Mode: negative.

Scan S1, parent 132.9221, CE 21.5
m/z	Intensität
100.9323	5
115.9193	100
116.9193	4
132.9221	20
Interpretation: Reads as inorganic or metal-containing ion. A better scan would help confirm this. Eluted at 30.2 min.

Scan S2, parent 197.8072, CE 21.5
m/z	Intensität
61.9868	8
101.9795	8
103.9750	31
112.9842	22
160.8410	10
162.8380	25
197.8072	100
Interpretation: Reads as inorganic or metal-containing ion. Eluted at 30.2 min.

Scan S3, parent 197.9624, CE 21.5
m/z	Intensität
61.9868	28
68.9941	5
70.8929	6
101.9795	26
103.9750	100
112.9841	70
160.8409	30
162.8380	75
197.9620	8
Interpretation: Reads as inorganic or metal-containing ion. A better scan would help confirm this. The spectrum may be mixed. Eluted at 30.2 min.

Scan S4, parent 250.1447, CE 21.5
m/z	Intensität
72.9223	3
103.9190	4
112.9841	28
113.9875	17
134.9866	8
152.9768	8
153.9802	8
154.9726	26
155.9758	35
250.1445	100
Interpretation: Reads as inorganic or metal-containing ion. The spectrum may be mixed. Eluted at 30.2 min.

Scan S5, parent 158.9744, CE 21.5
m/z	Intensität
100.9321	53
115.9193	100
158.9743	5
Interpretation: Reads as inorganic or metal-containing ion. Eluted at 30.2 min.

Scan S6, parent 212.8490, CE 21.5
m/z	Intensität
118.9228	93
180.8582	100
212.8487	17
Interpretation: Reads as inorganic or metal-containing ion. The spectrum may be mixed. Eluted at 30.2 min.

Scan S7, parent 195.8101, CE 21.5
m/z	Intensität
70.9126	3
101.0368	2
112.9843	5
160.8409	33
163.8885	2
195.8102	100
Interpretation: Reads as inorganic or metal-containing ion. Eluted at 30.2 min.

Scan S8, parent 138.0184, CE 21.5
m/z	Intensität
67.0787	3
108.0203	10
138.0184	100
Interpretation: Reads as inorganic or metal-containing ion. A better scan would help confirm this. Eluted at 30.2 min.

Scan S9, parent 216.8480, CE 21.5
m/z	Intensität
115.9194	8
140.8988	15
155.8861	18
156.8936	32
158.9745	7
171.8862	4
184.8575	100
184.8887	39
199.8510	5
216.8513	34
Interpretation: Reads as inorganic or metal-containing ion. The spectrum may be mixed. Eluted at 30.2 min.

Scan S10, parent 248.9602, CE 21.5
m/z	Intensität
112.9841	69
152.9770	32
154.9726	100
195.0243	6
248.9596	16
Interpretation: Reads as inorganic or metal-containing ion. Eluted at 30.2 min.

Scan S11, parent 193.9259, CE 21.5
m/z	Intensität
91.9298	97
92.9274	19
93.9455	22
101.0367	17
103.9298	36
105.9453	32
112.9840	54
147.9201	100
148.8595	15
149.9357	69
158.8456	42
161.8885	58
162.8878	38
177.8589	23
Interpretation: Reads as inorganic or metal-containing ion. The spectrum may be mixed. Eluted at 30.2 min.

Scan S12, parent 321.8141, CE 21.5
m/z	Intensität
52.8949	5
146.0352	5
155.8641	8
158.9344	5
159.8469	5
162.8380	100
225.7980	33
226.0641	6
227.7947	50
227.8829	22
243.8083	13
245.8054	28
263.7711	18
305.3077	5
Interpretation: Reads as inorganic or metal-containing ion. Eluted at 30.2 min.

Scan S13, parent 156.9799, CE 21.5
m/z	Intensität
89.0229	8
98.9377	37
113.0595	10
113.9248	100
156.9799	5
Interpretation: Reads as inorganic or metal-containing ion. Eluted at 30.2 min.

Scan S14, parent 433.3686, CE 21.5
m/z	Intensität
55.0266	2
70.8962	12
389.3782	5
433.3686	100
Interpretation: Best ion formula, uncertain: C28H49O3-. Eluted at 30.2 min.

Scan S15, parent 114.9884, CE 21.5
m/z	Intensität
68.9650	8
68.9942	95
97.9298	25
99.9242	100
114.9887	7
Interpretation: Reads as inorganic or metal-containing ion. A better scan would help confirm this. The spectrum may be mixed. Eluted at 30.2 min.

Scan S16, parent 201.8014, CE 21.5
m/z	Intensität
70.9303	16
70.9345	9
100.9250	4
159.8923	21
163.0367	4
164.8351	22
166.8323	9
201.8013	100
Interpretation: Reads as inorganic or metal-containing ion. The spectrum may be mixed. Eluted at 30.2 min.

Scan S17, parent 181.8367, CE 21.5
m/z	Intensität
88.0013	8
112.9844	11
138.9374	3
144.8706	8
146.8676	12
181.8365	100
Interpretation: Reads as inorganic or metal-containing ion. Eluted at 30.2 min.

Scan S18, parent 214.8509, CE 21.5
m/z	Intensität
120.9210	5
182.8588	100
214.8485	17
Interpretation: Reads as inorganic or metal-containing ion. A better scan would help confirm this. The spectrum may be mixed. Eluted at 30.2 min.

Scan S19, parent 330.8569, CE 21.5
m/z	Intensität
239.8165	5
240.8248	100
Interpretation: Reads as inorganic or metal-containing ion. Eluted at 30.3 min.

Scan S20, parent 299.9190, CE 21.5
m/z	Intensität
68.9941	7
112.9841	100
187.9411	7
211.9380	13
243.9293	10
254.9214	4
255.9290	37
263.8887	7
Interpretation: Reads as inorganic or metal-containing ion. Eluted at 30.3 min.

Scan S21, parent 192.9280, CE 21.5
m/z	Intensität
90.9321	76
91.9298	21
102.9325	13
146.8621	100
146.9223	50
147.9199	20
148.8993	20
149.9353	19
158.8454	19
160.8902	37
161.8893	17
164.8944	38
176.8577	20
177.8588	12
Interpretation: Reads as inorganic or metal-containing ion. The spectrum may be mixed. Eluted at 30.3 min.

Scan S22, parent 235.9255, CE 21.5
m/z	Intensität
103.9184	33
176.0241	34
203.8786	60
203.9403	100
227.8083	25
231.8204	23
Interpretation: Reads as inorganic or metal-containing ion. Eluted at 30.3 min.

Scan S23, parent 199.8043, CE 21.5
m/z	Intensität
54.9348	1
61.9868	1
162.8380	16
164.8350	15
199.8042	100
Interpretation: Reads as inorganic or metal-containing ion. A better scan would help confirm this. Eluted at 30.3 min.

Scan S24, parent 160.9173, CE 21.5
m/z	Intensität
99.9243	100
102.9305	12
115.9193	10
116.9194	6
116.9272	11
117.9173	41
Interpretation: Reads as inorganic or metal-containing ion. The spectrum may be mixed. Eluted at 30.3 min.

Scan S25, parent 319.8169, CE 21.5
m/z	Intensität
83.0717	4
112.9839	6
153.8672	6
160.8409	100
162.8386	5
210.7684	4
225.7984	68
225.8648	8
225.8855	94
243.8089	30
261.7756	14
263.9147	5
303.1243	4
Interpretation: Reads as inorganic or metal-containing ion. Eluted at 30.3 min.

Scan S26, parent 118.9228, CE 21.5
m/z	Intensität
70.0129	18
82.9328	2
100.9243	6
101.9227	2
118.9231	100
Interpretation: Reads as inorganic or metal-containing ion. A better scan would help confirm this. The spectrum may be mixed. Eluted at 30.3 min.

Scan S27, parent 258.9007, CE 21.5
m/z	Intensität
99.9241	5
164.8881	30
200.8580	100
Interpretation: Reads as inorganic or metal-containing ion. A better scan would help confirm this. Eluted at 30.3 min.

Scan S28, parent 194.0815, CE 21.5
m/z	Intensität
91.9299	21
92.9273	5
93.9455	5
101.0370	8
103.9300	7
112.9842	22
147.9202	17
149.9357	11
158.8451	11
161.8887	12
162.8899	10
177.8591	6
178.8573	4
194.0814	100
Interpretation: Reads as inorganic or metal-containing ion. The spectrum may be mixed. Eluted at 30.3 min.

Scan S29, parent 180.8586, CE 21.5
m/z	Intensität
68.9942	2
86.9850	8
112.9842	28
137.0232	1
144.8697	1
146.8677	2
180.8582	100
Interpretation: Reads as inorganic or metal-containing ion. The spectrum may be mixed. Eluted at 30.3 min.

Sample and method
Sample origin: Solanum lycopersicum
Instrument: Thermo Q Exactive Plus Orbitrap
Strain: Moneymaker
Treatment: hypoxia (48 h waterlogging)
Method: C30 reversed phase, negative mode
Extract: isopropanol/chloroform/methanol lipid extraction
Material: roots
This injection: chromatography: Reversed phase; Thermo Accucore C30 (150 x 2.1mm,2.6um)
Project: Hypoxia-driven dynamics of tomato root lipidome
